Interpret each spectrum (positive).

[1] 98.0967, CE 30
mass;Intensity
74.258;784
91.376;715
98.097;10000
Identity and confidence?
Composition C6H12N+; not identified further. This scan alone may not settle the call. Elutes at 288 s.

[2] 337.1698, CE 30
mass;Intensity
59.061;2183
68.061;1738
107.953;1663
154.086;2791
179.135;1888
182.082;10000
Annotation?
Small ions: 154.086 C8H12NO2+, 59.061 C2H7N2+. Elutes at 299 s.

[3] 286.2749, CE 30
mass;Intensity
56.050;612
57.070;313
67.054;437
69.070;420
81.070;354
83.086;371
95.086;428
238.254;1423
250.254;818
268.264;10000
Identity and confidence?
Ion C17H36NO2+, likely [M+H]+ of C17H35NO2; structure open. Class: Organooxygen compounds. Elutes at 295 s.
Peak assignments: 268.264 = C17H34NO+ (H2O lost); 250.254 = C17H32N+ (2 H2O lost); 238.254 = C16H32N+ (CH4O2 lost); 95.086 = C7H11+ (C10H25NO2 lost); 69.070 = C5H9+; 67.054 = C5H7+; 56.050 = C3H6N+

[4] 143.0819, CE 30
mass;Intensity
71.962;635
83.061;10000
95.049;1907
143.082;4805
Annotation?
Ion C6H11N2O2+, likely [M+H]+ of C6H10N2O2; structure open. Class: Carboxylic acids and derivatives. Elutes at 304 s.
Peak assignments: 143.082 = C6H11N2O2+ precursor; 83.061 = C4H7N2+ (C2H4O2 lost)

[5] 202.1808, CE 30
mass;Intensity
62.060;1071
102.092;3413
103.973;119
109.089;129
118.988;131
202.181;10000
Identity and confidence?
[M+H]+ of C11H23NO2, probably 4-Hydroxy-1-(2-hydroxyethyl)-2,2,6,6-tetramethylpiperidine, CC1(C)CC(O)CC(C)(C)N1CCO. Elutes at 337 s.
Possible structures for C11H23NO2 [M+H]+ (probability): 4-Hydroxy-1-(2-hydroxyethyl)-2,2,6,6-tetramethylpiperidine, CC1(C)CC(O)CC(C)(C)N1CCO 81%; none of these 19%
Peak assignments: 202.181 = C11H24NO2+ precursor; 102.092 = C5H12NO+ (C6H12O lost); 62.060 = C2H8NO+ (C9H16O lost)

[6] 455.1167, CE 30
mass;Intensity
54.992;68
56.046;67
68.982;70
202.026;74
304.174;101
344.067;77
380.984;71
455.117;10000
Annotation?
Composition C18H24NaO12+; not identified further. Another ion of the same compound would help confirm this. Elutes at 293 s.

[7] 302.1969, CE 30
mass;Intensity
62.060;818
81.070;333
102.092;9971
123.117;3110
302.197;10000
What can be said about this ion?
Tentatively CC1(C)CC(OC(=O)CCC(=O)O)CC(C)(C)N1CCO (C15H27NO5, [M+H]+). Elutes at 324 s.
Possible structures for C15H27NO5 [M+H]+ (probability): CC1(C)CC(OC(=O)CCC(=O)O)CC(C)(C)N1CCO 64%; CC1(C)CC(O)CC(C)(C)N1CCOC(=O)CCC(=O)O 5%; CCON1C(C)(C)CC(OC(=O)CCC(=O)O)CC1(C)C 4%; CC(O)N1C(C)(C)CC(OC(=O)CCC(=O)O)CC1(C)C 3%; none of these 24%
Peak assignments: 302.197 = C15H28NO5+ precursor; 123.117 = C9H15+ (C6H13NO5 lost); 102.092 = C5H12NO+; 62.060 = C2H8NO+

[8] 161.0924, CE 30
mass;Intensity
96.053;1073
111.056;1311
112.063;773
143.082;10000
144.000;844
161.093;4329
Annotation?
Tentatively Daminozide, CN(C)NC(=O)CCC(=O)O (C6H12N2O3, [M+H]+). Elutes at 352 s.
Possible structures for C6H12N2O3 [M+H]+ (probability): Daminozide, CN(C)NC(=O)CCC(=O)O 65%; none of these 35%
Peak assignments: 161.093 = C6H13N2O3+ precursor; 143.082 = C6H11N2O2+ (H2O lost); 111.056 = C5H7N2O+ (CH6O2 lost)

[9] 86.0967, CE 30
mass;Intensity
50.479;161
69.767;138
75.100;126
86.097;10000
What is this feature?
Best ion formula, uncertain: C5H12N+. Possibly formed in the source. Elutes at 296 s.

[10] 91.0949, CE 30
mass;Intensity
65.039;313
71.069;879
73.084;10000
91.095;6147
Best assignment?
Best ion formula, uncertain: C4H12NO+. The selected precursor is its M+1 isotope peak. Elutes at 349 s.

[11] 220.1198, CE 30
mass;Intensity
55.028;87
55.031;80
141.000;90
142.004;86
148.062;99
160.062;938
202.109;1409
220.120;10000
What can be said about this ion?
Tentatively Zeatin, CC(=CCNc1nc[nH]c2ncnc1-2)CO (C10H13N5O, [M+H]+). Class: Imidazopyrimidines. Elutes at 364 s.
Possible structures for C10H13N5O [M+H]+ (probability): Zeatin, CC(=CCNc1nc[nH]c2ncnc1-2)CO 61%; none of these 39%
Peak assignments: 220.120 = C10H14N5O+ precursor; 202.109 = C10H12N5+ (H2O lost); 160.062 = C7H6N5+ (C3H8O lost); 148.062 = C6H6N5+ (C4H8O lost)

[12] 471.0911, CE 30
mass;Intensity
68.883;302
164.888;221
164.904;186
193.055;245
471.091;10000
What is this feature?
Composition C18H24KO12+; not identified further. Another ion of the same compound would help confirm this. Elutes at 345 s.

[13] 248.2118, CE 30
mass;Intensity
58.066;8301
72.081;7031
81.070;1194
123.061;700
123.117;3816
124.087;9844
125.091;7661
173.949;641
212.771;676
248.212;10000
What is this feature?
Small ions: 124.087 C6H10N3+, 123.117 C9H15+, 81.070 C6H9+, 72.081 C4H10N+, 58.066 C3H8N+. Elutes at 353 s.

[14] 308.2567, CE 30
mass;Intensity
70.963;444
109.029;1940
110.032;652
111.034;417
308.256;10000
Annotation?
Composition C17H35NNaO2+; not identified further. Another ion of the same compound would help confirm this. Elutes at 291 s.

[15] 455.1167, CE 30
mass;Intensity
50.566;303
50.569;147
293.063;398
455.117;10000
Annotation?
Composition C18H24NaO12+; not identified further. This scan alone may not settle the call. Elutes at 321 s.

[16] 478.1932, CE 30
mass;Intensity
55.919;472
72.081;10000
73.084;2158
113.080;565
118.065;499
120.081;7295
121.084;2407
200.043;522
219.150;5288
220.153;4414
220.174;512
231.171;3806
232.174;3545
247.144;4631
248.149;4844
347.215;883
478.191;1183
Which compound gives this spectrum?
Best ion formula, uncertain: C20H32NO12+. The call may need more than this one scan. Elutes at 328 s.

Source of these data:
Sample origin: Homo sapiens
Instrument: Thermo Q Exactive Plus Orbitrap
Study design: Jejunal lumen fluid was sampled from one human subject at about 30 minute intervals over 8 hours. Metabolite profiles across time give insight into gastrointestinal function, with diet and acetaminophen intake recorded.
This injection: material: jejunum lumen supernatant; method: HILIC, positive mode; time: time point 1; factor: Time point 1
Title: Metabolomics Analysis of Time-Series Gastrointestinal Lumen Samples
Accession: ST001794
